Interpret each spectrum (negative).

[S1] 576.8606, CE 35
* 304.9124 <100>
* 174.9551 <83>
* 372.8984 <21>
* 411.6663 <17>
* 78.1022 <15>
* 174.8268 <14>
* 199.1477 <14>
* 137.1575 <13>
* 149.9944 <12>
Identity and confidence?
Reads as inorganic or metal-containing ion. Eluted at 13.2 min.

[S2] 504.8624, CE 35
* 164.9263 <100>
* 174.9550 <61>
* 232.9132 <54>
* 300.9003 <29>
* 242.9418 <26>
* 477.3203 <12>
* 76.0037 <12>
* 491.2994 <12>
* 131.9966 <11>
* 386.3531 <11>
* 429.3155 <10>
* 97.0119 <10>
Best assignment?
Reads as inorganic or metal-containing ion. Eluted at 13.2 min.

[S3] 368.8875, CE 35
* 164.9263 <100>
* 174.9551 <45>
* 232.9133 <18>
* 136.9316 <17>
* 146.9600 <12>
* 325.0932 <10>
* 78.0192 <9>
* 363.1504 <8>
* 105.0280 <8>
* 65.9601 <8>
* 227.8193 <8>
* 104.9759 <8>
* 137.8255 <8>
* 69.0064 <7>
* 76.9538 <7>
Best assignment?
Reads as inorganic or metal-containing ion. The spectrum may be mixed. Eluted at 13.2 min.

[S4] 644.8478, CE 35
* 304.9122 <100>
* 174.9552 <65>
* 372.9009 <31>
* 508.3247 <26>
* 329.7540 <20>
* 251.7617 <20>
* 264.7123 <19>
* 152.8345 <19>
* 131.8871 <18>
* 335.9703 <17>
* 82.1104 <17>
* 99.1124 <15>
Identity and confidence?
Reads as inorganic or metal-containing ion. Eluted at 13.3 min.

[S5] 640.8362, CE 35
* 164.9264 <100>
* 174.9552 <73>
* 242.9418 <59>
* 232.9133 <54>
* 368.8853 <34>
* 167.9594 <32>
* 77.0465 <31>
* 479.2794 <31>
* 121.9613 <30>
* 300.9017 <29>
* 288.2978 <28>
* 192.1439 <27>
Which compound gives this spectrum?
Reads as inorganic or metal-containing ion. Eluted at 13.3 min.

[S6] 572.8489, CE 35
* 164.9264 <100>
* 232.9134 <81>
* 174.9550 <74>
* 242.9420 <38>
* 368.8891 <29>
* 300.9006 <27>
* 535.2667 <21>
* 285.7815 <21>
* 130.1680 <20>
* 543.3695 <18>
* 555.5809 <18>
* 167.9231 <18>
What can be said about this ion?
Reads as inorganic or metal-containing ion. Eluted at 13.3 min.

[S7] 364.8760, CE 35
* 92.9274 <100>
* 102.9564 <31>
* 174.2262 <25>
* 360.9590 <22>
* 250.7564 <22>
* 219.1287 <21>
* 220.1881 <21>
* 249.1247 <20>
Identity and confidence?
Probably not a sample metabolite as such: salt cluster ion, C4H4O8Cl2Na5-. This scan alone may not settle the call. Eluted at 13.3 min.

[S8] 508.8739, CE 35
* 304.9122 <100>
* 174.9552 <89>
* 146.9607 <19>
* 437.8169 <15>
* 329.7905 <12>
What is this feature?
Reads as inorganic or metal-containing ion. The spectrum may be mixed. Eluted at 13.3 min.

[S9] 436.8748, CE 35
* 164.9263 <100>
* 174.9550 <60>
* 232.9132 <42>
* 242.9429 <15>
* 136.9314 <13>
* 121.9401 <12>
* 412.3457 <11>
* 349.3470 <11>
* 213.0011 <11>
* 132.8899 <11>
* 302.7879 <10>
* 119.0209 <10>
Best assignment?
Reads as inorganic or metal-containing ion. Eluted at 13.3 min.

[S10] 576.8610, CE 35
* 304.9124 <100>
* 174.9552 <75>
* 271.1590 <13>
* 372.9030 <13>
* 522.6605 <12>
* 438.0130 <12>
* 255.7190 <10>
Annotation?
Reads as inorganic or metal-containing ion. Eluted at 13.3 min.

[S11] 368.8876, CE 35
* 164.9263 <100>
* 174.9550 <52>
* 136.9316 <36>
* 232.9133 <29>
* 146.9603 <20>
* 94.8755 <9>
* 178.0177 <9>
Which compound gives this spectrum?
Reads as inorganic or metal-containing ion. The spectrum may be mixed. Eluted at 13.3 min.

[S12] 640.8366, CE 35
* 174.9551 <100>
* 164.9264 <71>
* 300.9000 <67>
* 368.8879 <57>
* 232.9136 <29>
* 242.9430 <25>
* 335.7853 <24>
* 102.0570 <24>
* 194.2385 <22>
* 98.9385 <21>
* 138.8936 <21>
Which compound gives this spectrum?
Reads as inorganic or metal-containing ion. Eluted at 13.3 min.

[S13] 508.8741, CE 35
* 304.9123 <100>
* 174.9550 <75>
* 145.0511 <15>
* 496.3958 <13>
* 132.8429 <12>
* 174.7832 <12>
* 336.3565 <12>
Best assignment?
Reads as inorganic or metal-containing ion. This scan alone may not settle the call. The spectrum may be mixed. Eluted at 13.3 min.

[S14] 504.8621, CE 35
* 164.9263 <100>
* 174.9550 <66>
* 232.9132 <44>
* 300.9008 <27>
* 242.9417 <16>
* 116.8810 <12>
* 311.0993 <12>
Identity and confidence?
Reads as inorganic or metal-containing ion. Eluted at 13.4 min.

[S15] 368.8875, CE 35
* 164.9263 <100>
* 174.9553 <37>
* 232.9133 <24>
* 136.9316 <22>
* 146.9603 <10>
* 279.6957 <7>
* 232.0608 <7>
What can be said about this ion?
Reads as inorganic or metal-containing ion. The spectrum may be mixed. Eluted at 13.4 min.

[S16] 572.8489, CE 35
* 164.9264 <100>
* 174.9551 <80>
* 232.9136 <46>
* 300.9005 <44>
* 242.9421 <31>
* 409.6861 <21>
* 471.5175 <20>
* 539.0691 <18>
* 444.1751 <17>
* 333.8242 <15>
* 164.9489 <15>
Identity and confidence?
Reads as inorganic or metal-containing ion. Eluted at 13.4 min.

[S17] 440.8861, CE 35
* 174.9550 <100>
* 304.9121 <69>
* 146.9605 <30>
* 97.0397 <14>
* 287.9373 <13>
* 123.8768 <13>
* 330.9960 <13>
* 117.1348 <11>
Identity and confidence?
Reads as inorganic or metal-containing ion. This scan alone may not settle the call. The spectrum may be mixed. Eluted at 13.4 min.

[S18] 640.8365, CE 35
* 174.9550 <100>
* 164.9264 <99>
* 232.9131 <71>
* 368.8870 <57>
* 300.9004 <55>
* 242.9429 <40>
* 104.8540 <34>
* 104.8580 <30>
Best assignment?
Reads as inorganic or metal-containing ion. Eluted at 13.4 min.

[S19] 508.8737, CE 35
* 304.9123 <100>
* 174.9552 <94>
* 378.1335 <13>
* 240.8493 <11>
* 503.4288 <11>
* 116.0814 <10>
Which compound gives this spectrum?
Reads as inorganic or metal-containing ion. The spectrum may be mixed. Eluted at 13.4 min.

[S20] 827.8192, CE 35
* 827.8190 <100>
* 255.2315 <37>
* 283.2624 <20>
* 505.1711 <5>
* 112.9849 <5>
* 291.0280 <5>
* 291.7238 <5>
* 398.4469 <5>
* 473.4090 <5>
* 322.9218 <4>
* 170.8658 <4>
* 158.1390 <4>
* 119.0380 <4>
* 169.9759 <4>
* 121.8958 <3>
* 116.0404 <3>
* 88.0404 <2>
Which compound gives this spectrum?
No annotation. Eluted at 13.4 min.

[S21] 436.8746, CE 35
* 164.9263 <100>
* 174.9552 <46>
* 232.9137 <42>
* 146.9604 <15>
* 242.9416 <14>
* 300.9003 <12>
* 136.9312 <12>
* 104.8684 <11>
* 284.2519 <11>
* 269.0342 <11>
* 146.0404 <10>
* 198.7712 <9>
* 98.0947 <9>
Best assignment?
Reads as inorganic or metal-containing ion. Eluted at 13.4 min.

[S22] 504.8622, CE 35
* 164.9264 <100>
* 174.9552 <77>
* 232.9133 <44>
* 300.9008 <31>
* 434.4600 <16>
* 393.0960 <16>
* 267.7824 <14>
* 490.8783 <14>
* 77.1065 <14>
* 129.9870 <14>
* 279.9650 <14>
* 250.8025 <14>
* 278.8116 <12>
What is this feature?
Reads as inorganic or metal-containing ion. Eluted at 13.4 min.

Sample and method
Sample origin: Homo sapiens
Instrument: Obitrap ID-X Tribrid
Study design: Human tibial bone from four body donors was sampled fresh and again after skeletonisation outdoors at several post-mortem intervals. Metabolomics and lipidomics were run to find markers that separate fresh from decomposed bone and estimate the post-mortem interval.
Method: HILIC, negative ESI, metabolomics
Time: 219 days post-mortem
Decomposition stage: Skeletonised
Material: tibial bone
Clinical group: deceased body donor
Data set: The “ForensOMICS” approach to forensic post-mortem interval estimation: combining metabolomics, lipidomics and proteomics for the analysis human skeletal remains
